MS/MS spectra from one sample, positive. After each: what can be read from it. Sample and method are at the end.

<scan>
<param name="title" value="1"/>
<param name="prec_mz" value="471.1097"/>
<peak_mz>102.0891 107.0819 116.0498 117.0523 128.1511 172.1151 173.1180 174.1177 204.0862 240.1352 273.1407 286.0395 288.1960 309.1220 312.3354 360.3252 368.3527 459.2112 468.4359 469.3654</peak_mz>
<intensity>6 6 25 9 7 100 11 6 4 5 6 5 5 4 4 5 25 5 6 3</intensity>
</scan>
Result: Best ion formula, uncertain: C26H16N4NaO4+. This ion alone may not settle the call. Retention 6.8 min.

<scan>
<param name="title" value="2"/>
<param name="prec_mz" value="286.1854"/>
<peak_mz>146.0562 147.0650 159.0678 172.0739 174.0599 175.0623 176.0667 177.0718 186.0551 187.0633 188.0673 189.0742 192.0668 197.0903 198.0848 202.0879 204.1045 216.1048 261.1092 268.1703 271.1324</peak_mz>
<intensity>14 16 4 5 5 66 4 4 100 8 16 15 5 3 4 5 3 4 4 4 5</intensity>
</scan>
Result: Reads as calcium adduct ion (CaC15H29NNa+). (p = 0.79). Retention 6.8 min.

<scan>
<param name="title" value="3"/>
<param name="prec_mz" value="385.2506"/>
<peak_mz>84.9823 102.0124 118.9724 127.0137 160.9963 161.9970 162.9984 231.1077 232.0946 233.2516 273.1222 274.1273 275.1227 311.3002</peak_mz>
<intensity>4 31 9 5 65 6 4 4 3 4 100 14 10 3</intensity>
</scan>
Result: Ion C19H37N4S2+, likely [M+H]+ of C19H36N4S2; structure open. (p = 0.71). Retention 7.2 min.
Chance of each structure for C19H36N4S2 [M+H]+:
  0.10 6-(dioctylamino)-1H-1,3,5-triazine-2,4-dithione, CCCCCCCCN(CCCCCCCC)c1nc(=S)[nH]c(=S)[nH]1
  0.06 6-[bis(2-ethylhexyl)amino]-1H-1,3,5-triazine-2,4-dithione, CCCCC(CC)CN(CC(CC)CCCC)c1nc(=S)[nH]c(=S)[nH]1
  0.84 none of these
Annotated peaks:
  273.1222: C11H21N4S2+
  118.9724: C2H3N2S2+

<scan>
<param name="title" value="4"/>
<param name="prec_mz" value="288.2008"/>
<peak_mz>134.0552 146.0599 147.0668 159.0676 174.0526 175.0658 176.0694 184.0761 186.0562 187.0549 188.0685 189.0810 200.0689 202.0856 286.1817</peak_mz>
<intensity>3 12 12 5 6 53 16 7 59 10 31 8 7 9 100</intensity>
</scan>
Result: Reads as calcium adduct ion (CaC17H30N+). (p = 0.56). Retention 6.7 min.

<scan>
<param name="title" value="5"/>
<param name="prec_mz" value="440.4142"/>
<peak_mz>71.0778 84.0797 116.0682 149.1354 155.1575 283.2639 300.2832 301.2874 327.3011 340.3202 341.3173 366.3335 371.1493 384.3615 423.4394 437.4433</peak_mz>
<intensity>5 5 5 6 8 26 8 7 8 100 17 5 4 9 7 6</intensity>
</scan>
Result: Ion C27H54NO3+, likely [M+H]+ of C27H53NO3; structure open. This scan alone may not settle the call. (p = 0.80). Retention 6.5 min.
Chance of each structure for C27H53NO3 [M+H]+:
  0.18 CCCCCCCCCCCCCCCC(=O)OCCN1C(C)(C)CC(O)CC1(C)C (in silico)
  0.82 none of these
Annotated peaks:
  366.3335: C23H44NO2+ (C4H10O lost)
  341.3173: C25H41+ (C2H13NO3 lost)
  340.3202: C21H42NO2+
  327.3011: C24H39+
  283.2639: C18H35O2+
  84.0797: C5H10N+

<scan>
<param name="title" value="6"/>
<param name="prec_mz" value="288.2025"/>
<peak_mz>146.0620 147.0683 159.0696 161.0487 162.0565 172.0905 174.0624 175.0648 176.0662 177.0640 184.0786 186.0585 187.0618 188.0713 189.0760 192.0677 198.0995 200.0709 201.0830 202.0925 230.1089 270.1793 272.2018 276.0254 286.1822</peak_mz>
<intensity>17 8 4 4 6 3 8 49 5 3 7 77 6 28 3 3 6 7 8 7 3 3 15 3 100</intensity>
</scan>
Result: Reads as magnesium adduct ion (MgC14H29N2ONa+). (p = 0.58). Retention 6.4 min.

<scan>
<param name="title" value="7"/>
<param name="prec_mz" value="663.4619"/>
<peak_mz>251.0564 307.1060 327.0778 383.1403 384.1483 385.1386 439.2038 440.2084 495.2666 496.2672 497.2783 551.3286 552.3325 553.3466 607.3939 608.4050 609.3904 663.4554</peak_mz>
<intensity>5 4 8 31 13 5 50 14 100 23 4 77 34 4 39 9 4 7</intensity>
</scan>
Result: [M+H]+ of C42H63O4P, probably Tris(2,4-di-tert-butylphenyl)phosphate, CC(C)(C)c1ccc(OP(=O)(Oc2ccc(C(C)(C)C)cc2C(C)(C)C)Oc2ccc(C(C)(C)C)cc2C(C)(C)C)c(C(C)(C)C)c1. Class: Organic phosphoric acids and derivatives. (p = 0.83). Retention 7.1 min.
Chance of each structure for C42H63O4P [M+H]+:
  0.83 Tris(2,4-di-tert-butylphenyl)phosphate, CC(C)(C)c1ccc(OP(=O)(Oc2ccc(C(C)(C)C)cc2C(C)(C)C)Oc2ccc(C(C)(C)C)cc2C(C)(C)C)c(C(C)(C)C)c1
  0.17 none of these
Annotated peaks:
  663.4554: precursor
  607.3939: C38H56O4P+ (C4H8 lost)
  551.3286: C34H48O4P+
  497.2783: C30H42O4P+
  495.2666: C30H40O4P+
  439.2038: C26H32O4P+
  383.1403: C22H24O4P+
  307.1060: C16H20O4P+

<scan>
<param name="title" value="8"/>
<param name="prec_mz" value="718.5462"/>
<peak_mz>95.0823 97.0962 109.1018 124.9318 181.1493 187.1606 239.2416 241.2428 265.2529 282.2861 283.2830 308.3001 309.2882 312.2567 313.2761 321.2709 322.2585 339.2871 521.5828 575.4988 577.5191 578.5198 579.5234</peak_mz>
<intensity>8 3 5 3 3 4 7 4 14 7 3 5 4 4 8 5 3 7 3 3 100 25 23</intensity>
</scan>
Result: Best ion formula, uncertain: C39H77NO8P+. Class: Glycerophospholipids. This scan alone may not settle the call. (p = 0.87). Retention 6.4 min.
Annotated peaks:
  577.5191: C37H69O4+
  339.2871: C21H39O3+
  265.2529: C18H33O+
  109.1018: C8H13+

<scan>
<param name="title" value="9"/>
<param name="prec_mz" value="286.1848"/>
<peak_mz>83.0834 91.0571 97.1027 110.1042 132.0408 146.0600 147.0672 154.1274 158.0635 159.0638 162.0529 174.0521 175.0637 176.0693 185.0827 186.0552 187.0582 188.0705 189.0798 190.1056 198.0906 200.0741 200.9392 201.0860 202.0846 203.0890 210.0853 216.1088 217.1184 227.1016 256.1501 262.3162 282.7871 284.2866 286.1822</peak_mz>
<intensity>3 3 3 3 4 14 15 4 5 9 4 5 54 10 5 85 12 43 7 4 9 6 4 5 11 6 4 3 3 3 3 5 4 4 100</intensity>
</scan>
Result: Reads as calcium adduct ion (CaC15H29NNa+). (p = 0.79). Retention 6.5 min.

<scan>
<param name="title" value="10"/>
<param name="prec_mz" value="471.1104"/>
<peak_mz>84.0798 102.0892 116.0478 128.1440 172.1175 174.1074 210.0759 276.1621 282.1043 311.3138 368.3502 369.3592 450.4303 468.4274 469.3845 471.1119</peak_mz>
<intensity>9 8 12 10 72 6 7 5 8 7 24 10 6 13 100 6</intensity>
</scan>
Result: Best ion formula, uncertain: C26H16N4NaO4+. This ion alone may not settle the call. Much of the strong signal is not assigned to this ion. Retention 7.3 min.

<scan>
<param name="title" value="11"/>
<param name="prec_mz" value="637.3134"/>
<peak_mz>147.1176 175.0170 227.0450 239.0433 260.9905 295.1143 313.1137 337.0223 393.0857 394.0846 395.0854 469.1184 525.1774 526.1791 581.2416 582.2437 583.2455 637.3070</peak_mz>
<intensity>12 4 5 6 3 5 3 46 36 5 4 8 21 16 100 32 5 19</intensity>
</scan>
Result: Best ion formula, uncertain: C33H51O8P2+. (p = 0.58). Retention 6.2 min.
Chance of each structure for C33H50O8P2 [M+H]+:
  0.47 CC(C)(C)c1ccc(OP2(=O)OCC3(CO2)COP(=O)(Oc2ccc(C(C)(C)C)cc2C(C)(C)C)OC3)c(C(C)(C)C)c1
  0.53 none of these
Annotated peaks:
  637.3070: precursor
  581.2416: C29H43O8P2+ (C4H8 lost)
  525.1774: C25H35O8P2+
  469.1184: C21H27O8P2+
  393.0857: C15H23O8P2+
  239.0433: C4H17O7P2+
  227.0450: C10H12O4P+
  147.1176: C11H15+

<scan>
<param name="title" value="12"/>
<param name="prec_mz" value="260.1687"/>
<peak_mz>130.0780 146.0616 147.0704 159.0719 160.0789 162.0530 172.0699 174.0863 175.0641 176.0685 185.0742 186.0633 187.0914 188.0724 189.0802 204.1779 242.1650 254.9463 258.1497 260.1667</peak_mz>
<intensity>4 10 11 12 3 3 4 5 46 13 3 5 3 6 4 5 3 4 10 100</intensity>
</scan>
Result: Ion C16H22NO2+, likely [M+H]+ of C16H21NO2; structure open. (p = 0.75). Retention 6.7 min.
Chance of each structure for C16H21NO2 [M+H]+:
  0.24 2-heptyl-3-hydroxy-4(1H)-Quinolone, CCCCCCCc1nc2ccccc2c(O)c1O
  0.76 none of these
Annotated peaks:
  260.1667: precursor
  188.0724: C11H10NO2+ (C5H12 lost)
  162.0530: C9H8NO2+ (C7H14 lost)
  146.0616: C9H8NO+

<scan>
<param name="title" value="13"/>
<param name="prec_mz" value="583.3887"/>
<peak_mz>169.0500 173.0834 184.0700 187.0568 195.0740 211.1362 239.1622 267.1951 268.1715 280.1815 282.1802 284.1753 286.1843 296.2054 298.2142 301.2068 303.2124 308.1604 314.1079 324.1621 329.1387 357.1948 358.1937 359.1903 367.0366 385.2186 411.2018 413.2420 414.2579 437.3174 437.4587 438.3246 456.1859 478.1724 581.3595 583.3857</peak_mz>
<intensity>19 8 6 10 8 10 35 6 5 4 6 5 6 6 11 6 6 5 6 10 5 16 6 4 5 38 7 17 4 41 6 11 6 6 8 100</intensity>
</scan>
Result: Ion C30H56NaO9+, likely [M+Na]+ of C30H56O9; structure open. This scan alone may not settle the call. (p = 0.83). Retention 6.4 min.
Chance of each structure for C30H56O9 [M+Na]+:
  0.40 CCCCCCCCCC(CC(=O)O)OC(=O)CC(CCCCCCCCC)OC1OC(C)C(O)C(O)C1O
  0.60 none of these
Annotated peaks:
  583.3857: precursor
  411.2018: C19H32NaO8+
  357.1948: C18H29O7+
  303.2124: C23H27+
  187.0568: C6H12NaO5+
  169.0500: C8H9O4+

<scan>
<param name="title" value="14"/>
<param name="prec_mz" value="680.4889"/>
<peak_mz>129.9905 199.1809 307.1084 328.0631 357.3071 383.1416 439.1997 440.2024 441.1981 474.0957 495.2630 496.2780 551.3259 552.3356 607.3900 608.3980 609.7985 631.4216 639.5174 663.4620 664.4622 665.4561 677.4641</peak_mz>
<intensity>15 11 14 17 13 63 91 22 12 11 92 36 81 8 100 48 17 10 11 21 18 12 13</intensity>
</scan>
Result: [M+NH4]+ of C42H63O4P, probably Tris(2,4-di-tert-butylphenyl)phosphate, CC(C)(C)c1ccc(OP(=O)(Oc2ccc(C(C)(C)C)cc2C(C)(C)C)Oc2ccc(C(C)(C)C)cc2C(C)(C)C)c(C(C)(C)C)c1. Class: Organic phosphoric acids and derivatives. (p = 0.83). Retention 7.3 min.
Chance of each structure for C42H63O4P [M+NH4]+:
  0.83 Tris(2,4-di-tert-butylphenyl)phosphate, CC(C)(C)c1ccc(OP(=O)(Oc2ccc(C(C)(C)C)cc2C(C)(C)C)Oc2ccc(C(C)(C)C)cc2C(C)(C)C)c(C(C)(C)C)c1
  0.17 none of these
Annotated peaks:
  631.4216: C41H60O3P+ (CH7NO lost)
  607.3900: C38H56O4P+ (C4H11N lost)
  551.3259: C34H48O4P+
  495.2630: C30H40O4P+
  439.1997: C26H32O4P+
  383.1416: C22H24O4P+

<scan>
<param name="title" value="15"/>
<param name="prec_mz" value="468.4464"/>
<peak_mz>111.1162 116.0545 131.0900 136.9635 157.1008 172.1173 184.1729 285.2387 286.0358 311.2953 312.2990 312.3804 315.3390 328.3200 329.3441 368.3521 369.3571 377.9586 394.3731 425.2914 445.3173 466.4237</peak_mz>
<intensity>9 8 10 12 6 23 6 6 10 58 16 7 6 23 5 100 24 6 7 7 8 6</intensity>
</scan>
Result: [M+H]+ of C29H57NO3; a weak lead is CCCCCCCCCCCCCCCCCC(=O)OCCN1C(C)(C)CC(O)CC1(C)C or something close to it. (p = 0.60). Retention 7.0 min.
Chance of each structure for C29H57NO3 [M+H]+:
  0.60 CCCCCCCCCCCCCCCCCC(=O)OCCN1C(C)(C)CC(O)CC1(C)C
  0.40 none of these
Annotated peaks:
  368.3521: C23H46NO2+
  329.3441: C21H45O2+
  328.3200: C20H42NO2+
  311.2953: C20H39O2+
  157.1008: C12H13+
  111.1162: C8H15+

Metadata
Species: Pseudomonas aeruginosa
MS platform: microTOF LC
Extract: ethyl acetate/methanol
Strain: PA14
Genotype: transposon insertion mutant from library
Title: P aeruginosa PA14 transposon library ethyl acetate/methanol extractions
Keywords: proteomics
